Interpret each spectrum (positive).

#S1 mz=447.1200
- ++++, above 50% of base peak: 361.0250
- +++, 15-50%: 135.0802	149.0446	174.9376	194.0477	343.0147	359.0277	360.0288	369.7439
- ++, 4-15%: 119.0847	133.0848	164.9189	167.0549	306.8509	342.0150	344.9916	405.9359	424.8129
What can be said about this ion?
Small ions: 135.0802 C9H11O+, 119.0847 C9H11+. tR 298 s.

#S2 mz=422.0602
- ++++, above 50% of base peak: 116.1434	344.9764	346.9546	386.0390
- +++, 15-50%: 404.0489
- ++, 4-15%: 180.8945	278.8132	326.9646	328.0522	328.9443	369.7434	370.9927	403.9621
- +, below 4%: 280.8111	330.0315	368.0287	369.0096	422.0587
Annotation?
Losses from the precursor: H2O to 404.0489, 2 H2O to 386.0390. Small ions: 116.1434 C7H18N+. tR 302 s.

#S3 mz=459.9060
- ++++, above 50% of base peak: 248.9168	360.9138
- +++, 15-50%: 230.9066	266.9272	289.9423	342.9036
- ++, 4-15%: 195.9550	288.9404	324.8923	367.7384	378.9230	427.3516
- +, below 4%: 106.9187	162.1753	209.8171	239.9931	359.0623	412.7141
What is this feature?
Reads as inorganic or metal-containing ion. Estimated probability 0.80. tR 307 s.

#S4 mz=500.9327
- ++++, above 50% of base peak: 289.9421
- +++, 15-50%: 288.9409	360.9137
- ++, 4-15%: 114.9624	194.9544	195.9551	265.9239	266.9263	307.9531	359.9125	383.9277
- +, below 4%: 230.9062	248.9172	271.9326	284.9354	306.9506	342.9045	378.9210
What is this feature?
Reads as inorganic or metal-containing ion. Estimated probability 0.65. tR 308 s.

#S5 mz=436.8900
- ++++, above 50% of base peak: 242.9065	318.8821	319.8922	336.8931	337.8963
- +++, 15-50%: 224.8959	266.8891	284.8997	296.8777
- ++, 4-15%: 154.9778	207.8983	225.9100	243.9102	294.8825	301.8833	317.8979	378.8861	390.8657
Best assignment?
Reads as inorganic or metal-containing ion. Estimated probability 0.65. tR 309 s.

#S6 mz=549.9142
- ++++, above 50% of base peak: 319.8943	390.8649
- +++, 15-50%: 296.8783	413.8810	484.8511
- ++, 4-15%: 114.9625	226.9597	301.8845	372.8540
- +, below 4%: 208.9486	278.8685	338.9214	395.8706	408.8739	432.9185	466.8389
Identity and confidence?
Reads as inorganic or metal-containing ion. Estimated probability 0.80. tR 314 s.

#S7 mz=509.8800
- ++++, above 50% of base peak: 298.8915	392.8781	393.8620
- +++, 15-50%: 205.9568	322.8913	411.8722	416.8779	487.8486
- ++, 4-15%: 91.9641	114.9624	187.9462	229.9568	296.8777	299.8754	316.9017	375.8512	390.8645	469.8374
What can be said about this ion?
Reads as inorganic or metal-containing ion. Estimated probability 0.80. tR 315 s.

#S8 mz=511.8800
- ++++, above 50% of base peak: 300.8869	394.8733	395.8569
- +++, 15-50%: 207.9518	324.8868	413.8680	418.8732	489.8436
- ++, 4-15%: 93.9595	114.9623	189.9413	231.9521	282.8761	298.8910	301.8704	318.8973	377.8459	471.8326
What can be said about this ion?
Reads as inorganic or metal-containing ion. Estimated probability 0.80. tR 320 s.

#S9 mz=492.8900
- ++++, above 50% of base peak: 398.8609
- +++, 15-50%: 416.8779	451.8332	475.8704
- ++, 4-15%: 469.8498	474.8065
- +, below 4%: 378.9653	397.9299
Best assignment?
Reads as inorganic or metal-containing ion. Estimated probability 0.65. tR 323 s.

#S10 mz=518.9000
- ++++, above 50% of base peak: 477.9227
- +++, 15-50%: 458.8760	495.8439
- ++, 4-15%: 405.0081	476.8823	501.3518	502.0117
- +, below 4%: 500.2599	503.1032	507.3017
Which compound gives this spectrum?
Reads as inorganic or metal-containing ion. This scan alone may not settle the call. Estimated probability 0.76. tR 345 s.

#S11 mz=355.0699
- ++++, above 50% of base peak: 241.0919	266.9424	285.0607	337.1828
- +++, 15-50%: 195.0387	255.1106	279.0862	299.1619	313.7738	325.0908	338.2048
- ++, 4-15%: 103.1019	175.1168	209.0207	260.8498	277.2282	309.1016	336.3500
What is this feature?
Reads as siloxane background ion. This scan alone may not settle the call. Estimated probability 0.93. tR 361 s.

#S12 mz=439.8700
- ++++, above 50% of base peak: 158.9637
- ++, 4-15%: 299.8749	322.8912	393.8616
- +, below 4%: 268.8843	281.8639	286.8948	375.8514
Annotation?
Reads as inorganic or metal-containing ion. Estimated probability 0.80. tR 364 s.

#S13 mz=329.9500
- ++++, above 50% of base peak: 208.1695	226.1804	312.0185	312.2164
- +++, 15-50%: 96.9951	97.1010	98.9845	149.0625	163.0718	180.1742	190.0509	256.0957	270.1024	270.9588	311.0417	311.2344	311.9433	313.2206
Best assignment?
Small ions: 97.1010 C7H13+. tR 368 s.

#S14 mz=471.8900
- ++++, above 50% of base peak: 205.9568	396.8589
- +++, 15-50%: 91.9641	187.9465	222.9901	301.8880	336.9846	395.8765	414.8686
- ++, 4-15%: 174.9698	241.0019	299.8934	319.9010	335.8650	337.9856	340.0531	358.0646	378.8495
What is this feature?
Reads as inorganic or metal-containing ion. Estimated probability 0.80. tR 370 s.

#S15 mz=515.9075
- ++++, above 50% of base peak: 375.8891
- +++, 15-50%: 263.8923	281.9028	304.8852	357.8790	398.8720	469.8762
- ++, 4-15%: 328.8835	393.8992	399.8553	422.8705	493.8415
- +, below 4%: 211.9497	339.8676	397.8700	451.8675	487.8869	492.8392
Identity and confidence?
Reads as inorganic or metal-containing ion. Estimated probability 0.80. tR 373 s.

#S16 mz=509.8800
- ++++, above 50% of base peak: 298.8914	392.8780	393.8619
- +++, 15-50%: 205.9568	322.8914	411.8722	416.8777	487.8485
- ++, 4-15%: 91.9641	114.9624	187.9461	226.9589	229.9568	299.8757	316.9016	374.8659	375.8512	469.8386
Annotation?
Reads as inorganic or metal-containing ion. Estimated probability 0.80. tR 381 s.

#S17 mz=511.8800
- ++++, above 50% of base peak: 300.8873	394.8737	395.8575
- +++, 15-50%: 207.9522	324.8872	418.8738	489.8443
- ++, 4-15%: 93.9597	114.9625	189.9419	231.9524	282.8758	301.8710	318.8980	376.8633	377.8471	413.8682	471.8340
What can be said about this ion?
Reads as inorganic or metal-containing ion. Estimated probability 0.80. tR 385 s.

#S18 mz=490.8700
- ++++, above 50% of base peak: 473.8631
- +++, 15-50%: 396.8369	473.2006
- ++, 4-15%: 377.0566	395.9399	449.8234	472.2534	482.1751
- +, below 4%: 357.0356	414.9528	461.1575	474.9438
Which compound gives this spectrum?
Reads as inorganic or metal-containing ion. This scan alone may not settle the call. Estimated probability 0.76. tR 387 s.

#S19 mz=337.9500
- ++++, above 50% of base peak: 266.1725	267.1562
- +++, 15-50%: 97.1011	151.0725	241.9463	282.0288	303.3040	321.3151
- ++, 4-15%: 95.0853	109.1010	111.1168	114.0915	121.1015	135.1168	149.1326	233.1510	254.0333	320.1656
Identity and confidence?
Small ions: 135.1168 C10H15+, 121.1015 C9H13+, 114.0915 C6H12NO+, 111.1168 C8H15+, 109.1010 C8H13+, 97.1011 C7H13+, 95.0853 C7H11+. tR 387 s.

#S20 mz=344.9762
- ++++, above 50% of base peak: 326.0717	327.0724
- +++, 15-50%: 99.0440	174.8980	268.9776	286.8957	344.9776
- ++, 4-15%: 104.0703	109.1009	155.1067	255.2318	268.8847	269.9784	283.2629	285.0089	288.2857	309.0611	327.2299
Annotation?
Small ions: 109.1009 C8H13+, 104.0703 C4H10NO2+, 99.0440 C5H7O2+. tR 402 s.

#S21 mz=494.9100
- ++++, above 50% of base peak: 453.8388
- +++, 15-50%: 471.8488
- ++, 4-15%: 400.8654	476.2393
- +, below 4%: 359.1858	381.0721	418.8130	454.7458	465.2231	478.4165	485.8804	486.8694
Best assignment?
Reads as inorganic or metal-containing ion. This scan alone may not settle the call. Estimated probability 0.78. tR 406 s.

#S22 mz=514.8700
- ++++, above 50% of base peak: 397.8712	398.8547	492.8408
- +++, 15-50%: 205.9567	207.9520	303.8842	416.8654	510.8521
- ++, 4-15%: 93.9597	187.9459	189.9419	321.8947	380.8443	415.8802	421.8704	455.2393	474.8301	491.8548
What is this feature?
Reads as inorganic or metal-containing ion. Estimated probability 0.80. tR 408 s.

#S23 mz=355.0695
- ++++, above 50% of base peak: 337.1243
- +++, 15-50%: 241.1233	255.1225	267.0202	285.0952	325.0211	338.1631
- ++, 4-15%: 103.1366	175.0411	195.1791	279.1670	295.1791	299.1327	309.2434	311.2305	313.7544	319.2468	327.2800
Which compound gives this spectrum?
Reads as siloxane background ion. This scan alone may not settle the call. Estimated probability 0.93. tR 425 s.

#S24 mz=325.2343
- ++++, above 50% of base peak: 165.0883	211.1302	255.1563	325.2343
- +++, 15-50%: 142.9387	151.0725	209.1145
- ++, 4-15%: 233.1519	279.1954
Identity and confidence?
Ranked ion formulas (unconfirmed): C17H34NaO4+ (score 0.09, explains 80%). tR 442 s.

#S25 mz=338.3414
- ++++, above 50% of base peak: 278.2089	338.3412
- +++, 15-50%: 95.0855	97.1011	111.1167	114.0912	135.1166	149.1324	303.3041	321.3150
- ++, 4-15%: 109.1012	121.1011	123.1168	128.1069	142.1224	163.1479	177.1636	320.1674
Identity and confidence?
The ion is C22H44NO+. Likely class: Fatty Acyls. Estimated probability 1.00. tR 455 s.
Fragment ions: 338.3412: C22H44NO+ precursor | 321.3150: C22H41O+ loss of NH3 | 303.3041: C22H39+ loss of H2O + NH3 | 177.1636: C13H21+ loss of C9H23NO | 163.1479: C12H19+ loss of C10H25NO | 149.1324: C11H17+ loss of C11H27NO | 142.1224: C8H16NO+ loss of C14H28 | 135.1166: C10H15+ | 128.1069: C7H14NO+ | 123.1168: C9H15+ | 121.1011: C9H13+ | 114.0912: C6H12NO+ | 111.1167: C8H15+ | 109.1012: C8H13+ | 97.1011: C7H13+ | 95.0855: C7H11+

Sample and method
Source: Homo sapiens
Mass spectrometer: LTQ Orbitrap Velos
Preparation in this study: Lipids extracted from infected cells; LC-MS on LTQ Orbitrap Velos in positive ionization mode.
Time: 12 h post-infection
Method: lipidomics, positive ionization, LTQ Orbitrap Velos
Dose: MOI 5
Material: cells
Treatment: mock infection
Strain: 2B4
Title: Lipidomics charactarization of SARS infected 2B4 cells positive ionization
Keywords: proteomics
